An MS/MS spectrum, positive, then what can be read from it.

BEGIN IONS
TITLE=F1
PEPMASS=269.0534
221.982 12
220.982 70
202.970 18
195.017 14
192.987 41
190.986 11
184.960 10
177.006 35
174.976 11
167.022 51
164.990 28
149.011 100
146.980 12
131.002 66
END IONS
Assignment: Probably not a sample metabolite as such: calcium adduct ion, CaC8H16NO5Na+. RT 13 s.

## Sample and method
Source given for the study: food metagenome
Instrument: maXis
Preparation in this study: Standard global foodomics ethanol extraction; C18 reversed-phase UHPLC; Bruker maXis Impact QTOF, positive polarity LC-MS/MS.
Extract: ethanol extraction
Beverage category: milk
Material: yogurt drink
Method: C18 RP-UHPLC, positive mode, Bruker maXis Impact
Dataset: GFOP beverage
